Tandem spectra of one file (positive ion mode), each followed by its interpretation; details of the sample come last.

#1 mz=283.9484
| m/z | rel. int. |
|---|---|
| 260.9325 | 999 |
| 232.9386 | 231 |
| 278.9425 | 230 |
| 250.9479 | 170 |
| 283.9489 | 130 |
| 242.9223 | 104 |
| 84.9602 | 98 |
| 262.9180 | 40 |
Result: Likely inorganic or metal-containing ion. Elutes at 4.0 min.

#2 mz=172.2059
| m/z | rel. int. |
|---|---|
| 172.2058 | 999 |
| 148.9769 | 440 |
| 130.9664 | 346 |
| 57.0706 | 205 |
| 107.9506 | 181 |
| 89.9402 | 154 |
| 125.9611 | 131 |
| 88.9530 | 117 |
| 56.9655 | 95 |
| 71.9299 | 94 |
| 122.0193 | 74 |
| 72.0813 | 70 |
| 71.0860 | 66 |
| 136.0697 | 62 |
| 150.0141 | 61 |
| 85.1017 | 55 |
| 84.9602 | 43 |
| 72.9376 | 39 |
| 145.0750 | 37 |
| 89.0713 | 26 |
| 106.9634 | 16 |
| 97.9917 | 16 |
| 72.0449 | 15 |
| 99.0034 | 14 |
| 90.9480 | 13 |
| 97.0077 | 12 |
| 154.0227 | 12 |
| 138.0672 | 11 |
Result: C11H26N+; most likely C11H25N as [M+H]+. No structure assigned. Much of the strong signal is not assigned to this ion. Elutes at 4.6 min.

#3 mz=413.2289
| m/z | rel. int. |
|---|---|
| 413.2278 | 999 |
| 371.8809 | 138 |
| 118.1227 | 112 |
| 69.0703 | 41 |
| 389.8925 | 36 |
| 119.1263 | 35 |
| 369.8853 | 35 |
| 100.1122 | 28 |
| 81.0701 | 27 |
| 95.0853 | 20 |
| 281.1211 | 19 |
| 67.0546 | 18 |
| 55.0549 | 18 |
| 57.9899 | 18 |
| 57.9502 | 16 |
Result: Low-mass fragments fit 118.1227 C6H16NO+, 100.1122 C6H14N+, 95.0853 C7H11+, 81.0701 C6H9+, 69.0703 C5H9+, 67.0546 C5H7+, 55.0549 C4H7+. Elutes at 6.1 min.

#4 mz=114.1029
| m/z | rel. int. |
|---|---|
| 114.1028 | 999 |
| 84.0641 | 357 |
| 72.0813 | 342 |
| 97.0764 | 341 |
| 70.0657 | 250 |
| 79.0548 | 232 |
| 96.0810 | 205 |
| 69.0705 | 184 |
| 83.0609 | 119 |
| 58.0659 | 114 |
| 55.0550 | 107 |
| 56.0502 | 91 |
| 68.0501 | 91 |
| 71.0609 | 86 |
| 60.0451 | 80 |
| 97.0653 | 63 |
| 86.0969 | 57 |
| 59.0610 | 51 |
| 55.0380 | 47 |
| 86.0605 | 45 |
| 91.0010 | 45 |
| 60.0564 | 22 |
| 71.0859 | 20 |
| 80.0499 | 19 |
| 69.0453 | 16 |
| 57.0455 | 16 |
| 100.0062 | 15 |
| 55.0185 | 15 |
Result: Ion formula C5H12N3+; adduct and structure open. Elutes at 12.0 min.
Assigned peaks: 114.1028 C5H12N3+ precursor | 97.0764 C5H9N2+ | 83.0609 C4H7N2+ | 72.0813 C4H10N+ | 71.0609 C3H7N2+ | 70.0657 C4H8N+ | 69.0453 C3H5N2+ | 68.0501 C4H6N+ | 59.0610 C2H7N2+ | 58.0659 C3H8N+ | 57.0455 C2H5N2+ | 56.0502 C3H6N+ | 55.0550 C4H7+

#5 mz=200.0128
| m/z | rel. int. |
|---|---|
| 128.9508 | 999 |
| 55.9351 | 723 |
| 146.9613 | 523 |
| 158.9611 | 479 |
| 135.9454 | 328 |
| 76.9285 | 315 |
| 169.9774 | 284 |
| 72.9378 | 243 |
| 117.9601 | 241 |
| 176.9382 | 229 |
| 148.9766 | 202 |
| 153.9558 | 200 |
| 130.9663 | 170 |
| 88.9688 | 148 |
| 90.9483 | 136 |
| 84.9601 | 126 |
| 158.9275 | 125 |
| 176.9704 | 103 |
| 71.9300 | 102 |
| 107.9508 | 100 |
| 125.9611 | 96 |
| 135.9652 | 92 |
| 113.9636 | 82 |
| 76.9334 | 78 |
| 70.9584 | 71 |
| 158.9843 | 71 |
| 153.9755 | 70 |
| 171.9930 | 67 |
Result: Likely inorganic or metal-containing ion. Elutes at 12.2 min.

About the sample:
MS platform: Q Exactive Plus
Setting: city: Blue Springs
State: MO
Method: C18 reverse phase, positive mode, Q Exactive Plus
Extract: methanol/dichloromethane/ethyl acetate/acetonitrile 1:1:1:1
Material: backyard soil
Data set: Universtiy of Oklahoma USA soils 2019
